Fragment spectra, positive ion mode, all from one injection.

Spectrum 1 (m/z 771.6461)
467.509 14
470.575 2
489.453 100 C29H61O5+
490.303 3
493.485 11
495.505 3
515.458 79
516.365 2
517.480 11
521.541 8
543.499 60 C33H67O5+
544.368 2
545.621 4
549.549 8
571.543 61
577.574 11
599.577 64 C41H75O2+
What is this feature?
Likely formula C47H88O6 ([M+Na]+, ion C47H88NaO6+). Likely class: Glycerolipids. This scan alone may not settle the call. Confidence 0.91. RT = 1596 s

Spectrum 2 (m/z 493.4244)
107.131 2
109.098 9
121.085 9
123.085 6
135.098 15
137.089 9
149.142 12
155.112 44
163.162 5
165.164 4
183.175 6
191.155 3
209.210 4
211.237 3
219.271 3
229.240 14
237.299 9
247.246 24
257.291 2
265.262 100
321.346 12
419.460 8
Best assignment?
The ion is C31H57O4+. This scan alone may not settle the call. Much of the strong signal is not assigned to this ion. RT = 1598 s

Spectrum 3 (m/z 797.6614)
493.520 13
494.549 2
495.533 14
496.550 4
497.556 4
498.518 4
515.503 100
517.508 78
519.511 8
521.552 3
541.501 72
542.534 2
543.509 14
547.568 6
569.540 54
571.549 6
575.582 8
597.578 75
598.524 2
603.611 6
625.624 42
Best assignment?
The ion is C49H90NaO6+. This scan alone may not settle the call. RT = 1600 s

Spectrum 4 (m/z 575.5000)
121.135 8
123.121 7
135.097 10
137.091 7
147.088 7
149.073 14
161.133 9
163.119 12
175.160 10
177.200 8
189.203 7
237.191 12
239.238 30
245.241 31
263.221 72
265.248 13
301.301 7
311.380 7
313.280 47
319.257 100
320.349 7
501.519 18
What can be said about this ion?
The ion is C37H67O4+. This scan alone may not settle the call. Much of the strong signal is not assigned to this ion. RT = 1602 s

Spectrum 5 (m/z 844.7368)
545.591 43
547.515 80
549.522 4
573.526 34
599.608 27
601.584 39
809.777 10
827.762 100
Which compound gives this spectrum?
Best ion formula, uncertain: C53H98NO6+. RT = 1604 s

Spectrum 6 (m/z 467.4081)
95.085 38 C7H11+
97.101 9 C7H13+
109.101 24 C8H13+
111.117 4 C8H15+
121.101 1
123.117 9 C9H15+
125.133 1
127.112 16 C8H15O+
137.133 12 C10H17+
151.147 1
155.143 25 C10H19O+
165.164 2 C12H21+
183.174 4 C12H23O+
211.206 2 C14H27O+
221.226 2 C16H29+
239.237 8 C16H31O+
267.268 2 C18H35O+
467.409 100 precursor
What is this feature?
Best ion formula, uncertain: C29H55O4+. RT = 1604 s

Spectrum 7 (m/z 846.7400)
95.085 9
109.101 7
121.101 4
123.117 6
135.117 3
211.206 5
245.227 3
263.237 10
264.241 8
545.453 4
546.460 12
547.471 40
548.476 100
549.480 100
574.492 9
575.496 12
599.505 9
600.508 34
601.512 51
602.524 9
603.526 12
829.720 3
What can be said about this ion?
Small ions: 123.117 C9H15+, 109.101 C8H13+, 95.085 C7H11+. RT = 1605 s

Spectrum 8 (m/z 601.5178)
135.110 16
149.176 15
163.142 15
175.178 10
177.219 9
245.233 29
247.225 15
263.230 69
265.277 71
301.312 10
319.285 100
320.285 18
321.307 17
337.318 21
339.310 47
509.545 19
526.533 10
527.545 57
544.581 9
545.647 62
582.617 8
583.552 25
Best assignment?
Best ion formula, uncertain: C39H69O4+. RT = 1606 s

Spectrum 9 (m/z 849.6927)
95.085 2 C7H11+
109.101 1 C8H13+
123.117 1 C9H15+
263.237 2 C18H31O+
303.230 1 C18H32NaO2+
545.458 3 C35H61O4+
547.473 16 C35H63O4+
548.476 4
549.488 2 C35H65O4+
567.439 3
569.455 18
570.459 5
571.471 3
573.490 1 C37H65O4+
593.457 1 C37H62NaO4+
595.471 2
599.505 9 C39H67O4+
600.509 3
621.487 11 C39H66NaO4+
622.490 3
623.503 1
849.695 100 precursor
Annotation?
Best ion formula, uncertain: C53H94NaO6+. RT = 1608 s

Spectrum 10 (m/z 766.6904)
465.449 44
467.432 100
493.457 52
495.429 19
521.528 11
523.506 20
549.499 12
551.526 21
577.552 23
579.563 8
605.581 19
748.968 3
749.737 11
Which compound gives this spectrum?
Best ion formula, uncertain: C47H92NO6+. This scan alone may not settle the call. RT = 1610 s

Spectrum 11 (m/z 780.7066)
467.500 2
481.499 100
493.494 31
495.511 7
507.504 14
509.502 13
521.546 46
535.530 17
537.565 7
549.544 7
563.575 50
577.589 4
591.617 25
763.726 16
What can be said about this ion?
The ion is C48H94NO6+. This scan alone may not settle the call. RT = 1610 s

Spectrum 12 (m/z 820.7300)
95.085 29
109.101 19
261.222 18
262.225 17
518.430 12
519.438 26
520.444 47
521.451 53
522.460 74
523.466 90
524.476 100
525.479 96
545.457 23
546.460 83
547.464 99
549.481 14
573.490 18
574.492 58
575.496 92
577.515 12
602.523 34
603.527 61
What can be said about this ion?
Best ion formula, uncertain: C51H96NO6+. What was isolated is the M+2 isotope of that ion. RT = 1611 s

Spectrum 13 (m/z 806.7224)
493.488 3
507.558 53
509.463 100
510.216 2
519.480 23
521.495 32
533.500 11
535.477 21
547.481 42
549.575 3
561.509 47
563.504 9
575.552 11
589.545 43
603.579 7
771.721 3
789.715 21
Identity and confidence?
The ion is C50H96NO6+. RT = 1612 s

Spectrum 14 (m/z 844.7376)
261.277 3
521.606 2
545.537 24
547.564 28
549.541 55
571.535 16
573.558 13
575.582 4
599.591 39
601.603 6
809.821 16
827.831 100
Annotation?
The ion is C53H98NO6+. This scan alone may not settle the call. RT = 1613 s

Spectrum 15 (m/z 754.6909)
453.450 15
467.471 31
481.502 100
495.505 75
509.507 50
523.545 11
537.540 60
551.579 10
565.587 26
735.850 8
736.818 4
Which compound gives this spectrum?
The ion is C46H92NO6+. This scan alone may not settle the call. RT = 1614 s

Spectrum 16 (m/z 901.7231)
93.070 1 C7H9+
95.085 3 C7H11+
107.086 1 C8H11+
109.101 2 C8H13+
121.101 2 C9H13+
123.117 2 C9H15+
135.117 2 C10H15+
263.238 3 C18H31O+
303.230 2 C18H32NaO2+
597.489 6 C39H65O4+
598.492 2
599.505 23 C39H67O4+
600.509 9
601.520 8 C39H69O4+
602.524 2
619.472 9
620.475 3
621.487 31
622.491 11
623.502 8
624.505 2
901.727 100 precursor
What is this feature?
Best ion formula, uncertain: C57H98NaO6+. RT = 1614 s

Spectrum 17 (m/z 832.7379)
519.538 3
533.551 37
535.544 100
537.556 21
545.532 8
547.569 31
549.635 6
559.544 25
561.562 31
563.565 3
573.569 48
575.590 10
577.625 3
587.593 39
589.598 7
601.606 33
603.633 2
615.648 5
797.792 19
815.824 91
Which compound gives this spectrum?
Best ion formula, uncertain: C52H98NO6+. RT = 1620 s

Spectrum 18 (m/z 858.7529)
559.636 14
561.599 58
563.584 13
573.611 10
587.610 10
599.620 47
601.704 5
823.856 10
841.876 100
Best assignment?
The ion is C54H100NO6+. This scan alone may not settle the call. RT = 1622 s

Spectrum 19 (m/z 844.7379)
259.236 3
285.306 2
287.266 5
313.279 5
521.532 11
523.495 96
545.476 7 C32H65O6+
547.495 8 C32H67O6+
549.506 29
551.541 35 C36H71O3+
571.497 40 C37H65NO3+•
573.510 8 C34H69O6+
575.547 8
577.530 10
599.515 15
601.584 3
603.583 6
809.755 11
827.763 100
Annotation?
The ion is C53H98NO6+. Likely class: Glycerolipids. This scan alone may not settle the call. Confidence 0.96. RT = 1624 s

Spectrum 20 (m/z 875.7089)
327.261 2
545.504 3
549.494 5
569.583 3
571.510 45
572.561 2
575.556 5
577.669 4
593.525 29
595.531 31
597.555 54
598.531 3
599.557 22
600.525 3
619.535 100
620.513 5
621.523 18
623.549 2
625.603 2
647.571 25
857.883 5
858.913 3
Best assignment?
The ion is C55H96NaO6+. This scan alone may not settle the call. RT = 1624 s

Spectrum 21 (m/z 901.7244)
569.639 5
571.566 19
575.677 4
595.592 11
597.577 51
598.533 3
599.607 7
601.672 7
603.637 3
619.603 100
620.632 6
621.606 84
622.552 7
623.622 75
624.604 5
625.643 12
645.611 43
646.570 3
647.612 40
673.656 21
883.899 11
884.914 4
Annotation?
The ion is C57H98NaO6+. This scan alone may not settle the call. RT = 1625 s

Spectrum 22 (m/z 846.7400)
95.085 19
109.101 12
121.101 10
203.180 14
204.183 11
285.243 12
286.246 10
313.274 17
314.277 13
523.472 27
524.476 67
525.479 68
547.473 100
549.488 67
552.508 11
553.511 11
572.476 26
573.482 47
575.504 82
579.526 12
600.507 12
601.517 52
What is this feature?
Small ions: 121.101 C9H13+, 109.101 C8H13+, 95.085 C7H11+. RT = 1626 s

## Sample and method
Species: Homo sapiens
MS platform: LTQ Velos ETD
Study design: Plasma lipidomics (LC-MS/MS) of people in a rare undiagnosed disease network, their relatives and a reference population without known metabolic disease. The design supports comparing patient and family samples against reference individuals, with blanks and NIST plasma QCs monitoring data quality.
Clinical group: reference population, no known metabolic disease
Material: blood plasma
Method: LC-MS/MS lipidomics positive mode
Project: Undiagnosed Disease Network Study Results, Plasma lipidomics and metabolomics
